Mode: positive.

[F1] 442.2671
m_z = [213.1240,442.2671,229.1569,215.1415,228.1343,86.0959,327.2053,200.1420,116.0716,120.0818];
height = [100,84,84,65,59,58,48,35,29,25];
Composition C25H36N3O4+; not identified further. Class: Phenols. This scan alone may not settle the call. Observed at 2.6 min.
Annotated peaks: 86.0959 = C5H12N+; 116.0716 = C5H10NO2+; 120.0818 = C8H10N+; 213.1240 = C10H17N2O3+; 228.1343 = C10H18N3O3+; 327.2053 = C20H27N2O2+; 442.2671 = C25H36N3O4+ (precursor)

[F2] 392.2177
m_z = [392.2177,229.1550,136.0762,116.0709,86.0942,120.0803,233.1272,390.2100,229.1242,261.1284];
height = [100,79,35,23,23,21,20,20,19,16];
C20H30N3O5+; most likely C20H29N3O5 as [M+H]+. No structure assigned. Observed at 2.6 min.
Chance of each structure for C20H29N3O5 [M+H]+: Tyr-Pro-Ile, CCC(C)C(NC(=O)C1CCCN1C(=O)C(N)Cc1ccc(O)cc1)C(=O)O: 0.08; Tyr-Pro-Leu, CC(C)CC(NC(=O)C1CCCN1C(=O)C(N)Cc1ccc(O)cc1)C(=O)O: 0.07; something else: 0.85
Annotated peaks: 116.0709 = C5H10NO2+; 120.0803 = C8H10N+; 136.0762 = C8H10NO+; 229.1242 = C15H17O2+; 229.1550 = C11H21N2O3+; 261.1284 = C19H17O+; 392.2177 = C20H30N3O5+ (precursor)

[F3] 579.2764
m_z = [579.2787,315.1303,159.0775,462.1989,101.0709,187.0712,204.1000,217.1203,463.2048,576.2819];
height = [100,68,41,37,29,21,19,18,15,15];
Low-mass fragments fit 101.0709 C4H9N2O+. Tentative formulas, best first: C25H43N2O13+ (91% of fragment height). Observed at 2.6 min.

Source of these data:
Sample origin: Mus musculus
MS platform: maXis
Preparation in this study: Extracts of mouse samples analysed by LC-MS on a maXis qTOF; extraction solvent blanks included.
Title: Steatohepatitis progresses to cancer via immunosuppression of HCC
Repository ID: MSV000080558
